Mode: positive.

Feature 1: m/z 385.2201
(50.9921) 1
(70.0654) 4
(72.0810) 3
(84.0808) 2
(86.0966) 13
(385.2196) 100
Fragments with one fitting formula: 86.0966 C5H12N+, 84.0808 C5H10N+, 72.0810 C4H10N+, 70.0654 C4H8N+. Possible markers: 86.0966 (leucine or isoleucine immonium), 84.0808 (lysine or pipecolate immonium), 70.0654 (proline immonium). tR 3.1 min.

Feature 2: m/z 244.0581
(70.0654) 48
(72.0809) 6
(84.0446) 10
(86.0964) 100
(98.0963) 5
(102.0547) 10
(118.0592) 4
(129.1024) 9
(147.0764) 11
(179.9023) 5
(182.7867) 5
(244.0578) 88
Composition C11H11NNaO4+; not identified further. This ion alone may not settle the call. tR 2.8 min.

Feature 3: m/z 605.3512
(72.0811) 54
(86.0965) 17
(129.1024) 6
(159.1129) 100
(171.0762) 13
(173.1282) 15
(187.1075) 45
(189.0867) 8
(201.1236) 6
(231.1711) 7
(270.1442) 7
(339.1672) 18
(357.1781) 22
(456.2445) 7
Peaks explained: 187.1075 C8H15N2O3+, 159.1129 C7H15N2O2+, 72.0811 C4H10N+. Ion C26H49N6O10+, likely [M+H]+ of C26H48N6O10; structure open. Confidence 0.77. tR 2.8 min.

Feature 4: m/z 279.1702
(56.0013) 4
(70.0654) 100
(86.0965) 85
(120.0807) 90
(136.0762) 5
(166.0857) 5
Fragments: 166.0857 C9H12NO2+, 120.0807 C8H10N+, 86.0965 C5H12N+, 70.0654 C4H8N+. [M+H]+ of C15H22N2O3; probably H-Leu-Phe-OH, CC(C)CC(N)C(=O)NC(Cc1ccccc1)C(=O)O or a near isomer. Likely class: Carboxylic acids and derivatives. Confidence 0.71. tR 2.8 min.
Possible structures for C15H22N2O3 [M+H]+ (probability): H-Leu-Phe-OH, CC(C)CC(N)C(=O)NC(Cc1ccccc1)C(=O)O: 0.50; H-Ile-Phe, CCC(C)C(N)C(=O)NC(Cc1ccccc1)C(=O)O: 0.06; not listed: 0.44

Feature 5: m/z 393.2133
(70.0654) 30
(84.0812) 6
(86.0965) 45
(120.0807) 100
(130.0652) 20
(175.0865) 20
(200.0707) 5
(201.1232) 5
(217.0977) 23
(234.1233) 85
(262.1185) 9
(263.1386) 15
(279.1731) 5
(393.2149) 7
Fragments: 234.1233 C12H16N3O2+, 120.0807 C8H10N+, 86.0965 C5H12N+. [M+H]+ of C19H28N4O5; a weak lead is Asn-Phe-Leu, CC(C)CC(NC(=O)C(Cc1ccccc1)NC(=O)C(N)CC(N)=O)C(=O)O or something close to it. Confidence 0.52. tR 3.0 min.
Possible structures for C19H28N4O5 [M+H]+ (probability): Asn-Phe-Leu, CC(C)CC(NC(=O)C(Cc1ccccc1)NC(=O)C(N)CC(N)=O)C(=O)O: 0.32; Asn-Phe-Ile, CCC(C)C(NC(=O)C(Cc1ccccc1)NC(=O)C(N)CC(N)=O)C(=O)O: 0.09; not listed: 0.59

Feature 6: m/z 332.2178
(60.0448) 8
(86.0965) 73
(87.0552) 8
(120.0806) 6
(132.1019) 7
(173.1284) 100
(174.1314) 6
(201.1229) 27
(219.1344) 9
Peaks explained: 201.1229 C9H17N2O3+, 173.1284 C8H17N2O2+, 86.0965 C5H12N+. [M+H]+ of C15H29N3O5; a weak lead is Ser-Ile-Leu, CCC(C)C(NC(=O)C(N)CO)C(=O)NC(CC(C)C)C(=O)O or something close to it. Confidence 0.51. tR 2.7 min.
Possible structures for C15H29N3O5 [M+H]+ (probability): Ser-Ile-Ile, CCC(C)C(NC(=O)C(NC(=O)C(N)CO)C(C)CC)C(=O)O: 0.16; Ser-Ile-Leu, CCC(C)C(NC(=O)C(N)CO)C(=O)NC(CC(C)C)C(=O)O: 0.10; Ser-Leu-Leu, CC(C)CC(NC(=O)C(CC(C)C)NC(=O)C(N)CO)C(=O)O: 0.04; Ser-Leu-Ile, CCC(C)C(NC(=O)C(CC(C)C)NC(=O)C(N)CO)C(=O)O: 0.04; not listed: 0.66

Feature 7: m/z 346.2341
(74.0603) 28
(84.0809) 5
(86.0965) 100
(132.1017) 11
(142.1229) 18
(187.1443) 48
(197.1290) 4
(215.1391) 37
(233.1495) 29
[M+H]+ of C16H31N3O5; a weak lead is Thr-Leu-Ile, CCC(C)C(NC(=O)C(CC(C)C)NC(=O)C(N)C(C)O)C(=O)O or something close to it. Confidence 0.52. tR 2.8 min.
Possible structures for C16H31N3O5 [M+H]+ (probability): Thr-Ile-Ile, CCC(C)C(NC(=O)C(NC(=O)C(N)C(C)O)C(C)CC)C(=O)O: 0.13; Thr-Ile-Leu, CCC(C)C(NC(=O)C(N)C(C)O)C(=O)NC(CC(C)C)C(=O)O: 0.07; Thr-Leu-Ile, CCC(C)C(NC(=O)C(CC(C)C)NC(=O)C(N)C(C)O)C(=O)O: 0.05; not listed: 0.75

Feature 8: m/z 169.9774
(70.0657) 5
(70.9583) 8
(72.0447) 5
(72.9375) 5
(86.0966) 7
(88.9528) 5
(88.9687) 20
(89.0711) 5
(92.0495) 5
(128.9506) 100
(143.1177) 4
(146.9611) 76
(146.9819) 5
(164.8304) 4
Likely inorganic or metal-containing ion. Confidence 0.80. tR 3.1 min.

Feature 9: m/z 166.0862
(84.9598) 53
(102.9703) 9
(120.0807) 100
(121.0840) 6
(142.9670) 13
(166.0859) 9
Losses from the precursor: CH2O2 to 120.0807. [M+H]+ of C9H11NO2; best candidate, uncertain: Phenylalanine, NC(Cc1ccccc1)C(=O)O. Confidence 0.53. tR 3.0 min.
Possible structures for C9H11NO2 [M+H]+ (probability): Phenylalanine, NC(Cc1ccccc1)C(=O)O: 0.53; not listed: 0.47

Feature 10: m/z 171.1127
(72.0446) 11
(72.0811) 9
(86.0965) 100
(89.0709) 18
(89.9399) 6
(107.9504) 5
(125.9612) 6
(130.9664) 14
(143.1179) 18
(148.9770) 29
Losses from the precursor: CO to 143.1179. Fragments: 143.1179 C7H15N2O+, 89.0709 C3H9N2O+, 86.0965 C5H12N+, 72.0446 C3H6NO+. Ion C8H15N2O2+, likely [M+H]+ of C8H14N2O2; structure open. Confidence 0.72. tR 2.8 min.
Possible structures for C8H14N2O2 [M+H]+ (probability): 2-methyl-5-propan-2-yl-2,5-dihydropyrazine-3,6-diol, CC1N=C(O)C(C(C)C)N=C1O: 0.10; 3-(2-methylpropyl)piperazine-2,5-dione, CC(C)CC1NC(=O)CNC1=O: 0.04; not listed: 0.86

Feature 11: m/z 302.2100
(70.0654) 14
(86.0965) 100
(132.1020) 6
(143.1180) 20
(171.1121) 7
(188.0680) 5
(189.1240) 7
Fragments with one fitting formula: 132.1020 C6H14NO2+, 86.0965 C5H12N+, 70.0654 C4H8N+. Possible markers: 86.0965 (leucine or isoleucine immonium). Candidate ion formulas, none certain: C19H28NO2+, score 0.21. tR 2.7 min.

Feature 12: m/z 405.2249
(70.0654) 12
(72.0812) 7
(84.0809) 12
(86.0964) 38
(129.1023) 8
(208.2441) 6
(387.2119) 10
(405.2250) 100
Fragments with one fitting formula: 129.1023 C6H13N2O+, 86.0964 C5H12N+, 84.0809 C5H10N+, 72.0812 C4H10N+, 70.0654 C4H8N+. Possible markers: 86.0964 (leucine or isoleucine immonium), 84.0809 (lysine or pipecolate immonium), 70.0654 (proline immonium). tR 2.8 min.

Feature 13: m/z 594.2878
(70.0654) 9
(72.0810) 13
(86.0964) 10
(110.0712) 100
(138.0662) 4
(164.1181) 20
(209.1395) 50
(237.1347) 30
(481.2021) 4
Fragments: 237.1347 C11H17N4O2+, 209.1395 C10H17N4O+, 164.1181 C9H14N3+, 110.0712 C5H8N3+. Ion formula probably C26H40N7O9+. Confidence 0.75. tR 3.0 min.

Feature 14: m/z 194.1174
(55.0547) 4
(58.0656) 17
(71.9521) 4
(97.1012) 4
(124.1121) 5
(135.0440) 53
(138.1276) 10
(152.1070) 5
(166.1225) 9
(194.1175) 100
Losses from the precursor: CO to 166.1225, C3H9N to 135.0440. Main product ions: 135.0440 C8H7O2+, 58.0656 C3H8N+. [M]+ of C11H16NO2; best candidate, uncertain: (4-carboxyphenyl)methyl-trimethylazanium, C[N+](C)(C)Cc1ccc(C(=O)O)cc1. Confidence 0.54. tR 3.0 min.
Possible structures for C11H16NO2 [M]+ (probability): (4-carboxyphenyl)methyl-trimethylazanium, C[N+](C)(C)Cc1ccc(C(=O)O)cc1: 0.54; (3-carboxyphenyl)methyl-trimethylazanium, C[N+](C)(C)Cc1cccc(C(=O)O)c1: 0.06; not listed: 0.40

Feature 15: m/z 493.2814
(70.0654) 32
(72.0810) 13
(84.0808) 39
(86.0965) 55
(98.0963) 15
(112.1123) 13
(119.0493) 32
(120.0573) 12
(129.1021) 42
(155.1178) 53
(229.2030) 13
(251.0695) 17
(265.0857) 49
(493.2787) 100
Ion formula probably C28H37N4O4+. Confidence 0.50. tR 2.7 min.
Possible structures for C28H36N4O4 [M+H]+ (probability): O=C1C2c3cc(ccc3OC2c2ccc(O)cc2)C2CC(O)=NCCCN1CCCCNCCCN2: 0.21; not listed: 0.79

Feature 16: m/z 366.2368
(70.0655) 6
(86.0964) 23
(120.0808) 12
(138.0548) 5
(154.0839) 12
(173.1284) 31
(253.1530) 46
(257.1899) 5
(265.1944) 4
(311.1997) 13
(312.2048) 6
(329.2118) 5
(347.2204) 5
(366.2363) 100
Ion C17H33N3NaO4+, likely [M+Na]+ of C17H33N3O4; structure open. A better scan would help confirm this. Confidence 0.84. tR 2.9 min.

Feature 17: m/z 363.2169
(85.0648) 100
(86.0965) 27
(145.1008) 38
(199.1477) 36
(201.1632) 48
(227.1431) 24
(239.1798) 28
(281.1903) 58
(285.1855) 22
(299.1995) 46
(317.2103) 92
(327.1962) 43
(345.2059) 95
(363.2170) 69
Losses from the precursor: H2O to 345.2059, 2 H2O to 327.1962. Fragments with one fitting formula: 145.1008 C11H13+, 86.0965 C5H12N+, 85.0648 C5H9O+. Possible markers: 86.0965 (leucine or isoleucine immonium). tR 2.9 min.

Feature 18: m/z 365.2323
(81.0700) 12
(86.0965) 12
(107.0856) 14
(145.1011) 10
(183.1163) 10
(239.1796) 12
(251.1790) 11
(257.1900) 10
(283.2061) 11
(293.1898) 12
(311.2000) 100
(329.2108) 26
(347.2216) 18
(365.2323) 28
Losses from the precursor: H2O to 347.2216, 2 H2O to 329.2108, 3 H2O to 311.2000. Fragments with one fitting formula: 145.1011 C11H13+, 107.0856 C8H11+, 86.0965 C5H12N+, 81.0700 C6H9+. tR 3.1 min.

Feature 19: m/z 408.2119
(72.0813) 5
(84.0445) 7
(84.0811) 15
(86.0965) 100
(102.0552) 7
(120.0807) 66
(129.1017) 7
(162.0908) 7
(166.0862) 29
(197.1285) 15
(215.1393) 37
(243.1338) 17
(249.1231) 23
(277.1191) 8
Assigned ions: 215.1393 C10H19N2O3+, 166.0862 C9H12NO2+, 120.0807 C8H10N+, 86.0965 C5H12N+. [M+H]+ of C20H29N3O6; a weak lead is Ile-Glu-Phe, CCC(C)C(N)C(=O)NC(CCC(=O)O)C(=O)NC(Cc1ccccc1)C(=O)O or something close to it. Confidence 0.52. tR 3.0 min.
Possible structures for C20H29N3O6 [M+H]+ (probability): Ile-Glu-Phe, CCC(C)C(N)C(=O)NC(CCC(=O)O)C(=O)NC(Cc1ccccc1)C(=O)O: 0.34; Leu-Glu-Phe, CC(C)CC(N)C(=O)NC(CCC(=O)O)C(=O)NC(Cc1ccccc1)C(=O)O: 0.09; Glu-Ile-Phe, CCC(C)C(NC(=O)C(N)CCC(=O)O)C(=O)NC(Cc1ccccc1)C(=O)O: 0.04; not listed: 0.53

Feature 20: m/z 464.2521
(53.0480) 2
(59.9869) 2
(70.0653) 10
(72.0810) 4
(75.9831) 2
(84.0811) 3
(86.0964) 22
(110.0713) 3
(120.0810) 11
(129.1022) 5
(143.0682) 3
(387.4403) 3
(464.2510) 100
Ion C25H35N3NaO4+, likely [M+Na]+ of C25H35N3O4; structure open. This ion alone may not settle the call. Confidence 0.81. tR 2.8 min.

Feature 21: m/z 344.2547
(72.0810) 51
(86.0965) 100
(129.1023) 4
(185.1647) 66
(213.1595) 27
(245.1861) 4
Fragments: 213.1595 C11H21N2O2+, 185.1647 C10H21N2O+, 86.0965 C5H12N+, 72.0810 C4H10N+. [M+H]+ of C17H33N3O4; a weak lead is Val-Leu-Ile, CCC(C)C(NC(=O)C(CC(C)C)NC(=O)C(N)C(C)C)C(=O)O or something close to it. Confidence 0.52. tR 2.9 min.
Possible structures for C17H33N3O4 [M+H]+ (probability): Val-Ile-Ile, CCC(C)C(NC(=O)C(NC(=O)C(N)C(C)C)C(C)CC)C(=O)O: 0.06; Val-Ile-Leu, CCC(C)C(NC(=O)C(N)C(C)C)C(=O)NC(CC(C)C)C(=O)O: 0.04; Val-Leu-Ile, CCC(C)C(NC(=O)C(CC(C)C)NC(=O)C(N)C(C)C)C(=O)O: 0.03; not listed: 0.87

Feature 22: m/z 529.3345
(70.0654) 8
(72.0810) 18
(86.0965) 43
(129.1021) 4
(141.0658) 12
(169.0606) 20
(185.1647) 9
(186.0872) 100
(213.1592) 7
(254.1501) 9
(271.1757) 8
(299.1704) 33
Peaks explained: 299.1704 C13H23N4O4+, 186.0872 C7H12N3O3+, 169.0606 C7H9N2O3+, 141.0658 C6H9N2O2+, 86.0965 C5H12N+, 72.0810 C4H10N+. Ion formula probably C24H45N6O7+. Confidence 0.53. tR 3.0 min.

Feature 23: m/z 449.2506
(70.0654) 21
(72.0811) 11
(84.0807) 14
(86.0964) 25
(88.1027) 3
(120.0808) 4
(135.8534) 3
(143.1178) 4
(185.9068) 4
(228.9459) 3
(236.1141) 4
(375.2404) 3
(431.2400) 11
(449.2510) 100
Losses from the precursor: H2O to 431.2400. Fragments with one fitting formula: 120.0808 C8H10N+, 86.0964 C5H12N+, 84.0807 C5H10N+, 72.0811 C4H10N+, 70.0654 C4H8N+. Possible markers: 120.0808 (phenylalanine immonium), 86.0964 (leucine or isoleucine immonium), 84.0807 (lysine or pipecolate immonium). Candidate ion formulas, none certain: C21H33N6O5+, score 0.39. tR 2.7 min.

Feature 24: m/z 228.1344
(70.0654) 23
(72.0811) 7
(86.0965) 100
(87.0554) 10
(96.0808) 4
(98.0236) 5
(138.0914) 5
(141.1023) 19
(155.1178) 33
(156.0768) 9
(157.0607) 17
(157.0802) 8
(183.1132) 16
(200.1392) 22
Losses from the precursor: CO to 200.1392, CH3NO to 183.1132. Ion formula probably C10H18N3O3+. This ion alone may not settle the call. Confidence 0.85. tR 2.6 min.

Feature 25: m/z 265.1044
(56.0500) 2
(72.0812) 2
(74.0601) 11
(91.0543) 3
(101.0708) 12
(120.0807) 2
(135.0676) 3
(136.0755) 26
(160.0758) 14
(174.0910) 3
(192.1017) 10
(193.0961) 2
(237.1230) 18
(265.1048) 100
Ion formula probably C12H18NaO5+. This ion alone may not settle the call. tR 2.7 min.

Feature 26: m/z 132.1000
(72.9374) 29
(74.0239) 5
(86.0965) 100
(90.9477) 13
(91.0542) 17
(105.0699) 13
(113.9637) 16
Assigned ions: 86.0965 C5H12N+, 74.0239 C2H4NO2+. Ion C6H14NO2+, likely [M+H]+ of C6H13NO2; structure open. Confidence 0.88. tR 2.8 min.
Possible structures for C6H13NO2 [M+H]+ (probability): Leucine, CC(C)CC(N)C(=O)O: 0.16; Isoleucine, CCC(C)C(N)C(=O)O: 0.06; not listed: 0.78

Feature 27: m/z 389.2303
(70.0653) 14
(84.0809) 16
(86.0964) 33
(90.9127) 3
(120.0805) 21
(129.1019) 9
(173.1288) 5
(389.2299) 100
Fragments with one fitting formula: 129.1019 C6H13N2O+, 120.0805 C8H10N+, 86.0964 C5H12N+, 84.0809 C5H10N+, 70.0653 C4H8N+. Possible markers: 120.0805 (phenylalanine immonium), 86.0964 (leucine or isoleucine immonium), 84.0809 (lysine or pipecolate immonium). tR 2.9 min.

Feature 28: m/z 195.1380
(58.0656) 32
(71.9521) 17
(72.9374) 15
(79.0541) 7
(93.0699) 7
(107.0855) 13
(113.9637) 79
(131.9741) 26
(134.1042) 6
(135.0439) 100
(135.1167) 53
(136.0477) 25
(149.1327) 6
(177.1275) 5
Losses from the precursor: C2H4O2 to 135.1167. Fragment formulas: 135.1167 C10H15+, 107.0855 C8H11+, 93.0699 C7H9+. Ion C12H19O2+, likely [M+H]+ of C12H18O2; structure open. Much of the strong signal is not assigned to this ion. tR 2.7 min.

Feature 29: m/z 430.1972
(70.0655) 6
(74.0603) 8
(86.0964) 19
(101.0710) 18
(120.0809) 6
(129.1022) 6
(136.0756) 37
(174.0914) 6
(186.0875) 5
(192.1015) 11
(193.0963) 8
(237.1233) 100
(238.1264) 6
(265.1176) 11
Peaks explained: 265.1176 C13H17N2O4+, 237.1233 C12H17N2O3+, 192.1015 C11H14NO2+, 136.0756 C8H10NO+, 101.0710 C4H9N2O+, 86.0964 C5H12N+. [M+H]+ of C22H27N3O6; probably Thr-Tyr-Phe, CC(O)C(N)C(=O)NC(Cc1ccc(O)cc1)C(=O)NC(Cc1ccccc1)C(=O)O or a near isomer. Confidence 0.74. tR 2.7 min.
Possible structures for C22H27N3O6 [M+H]+ (probability): Thr-Tyr-Phe, CC(O)C(N)C(=O)NC(Cc1ccc(O)cc1)C(=O)NC(Cc1ccccc1)C(=O)O: 0.74; not listed: 0.26

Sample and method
Source: Rattus
Acquired on: Q Exactive
Preparation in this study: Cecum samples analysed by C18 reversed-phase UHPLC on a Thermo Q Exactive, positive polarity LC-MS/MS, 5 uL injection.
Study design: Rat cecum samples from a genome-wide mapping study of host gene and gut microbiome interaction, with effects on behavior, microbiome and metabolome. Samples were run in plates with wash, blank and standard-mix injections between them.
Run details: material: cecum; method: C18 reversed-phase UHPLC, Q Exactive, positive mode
Study: SEED - Rat Cecum
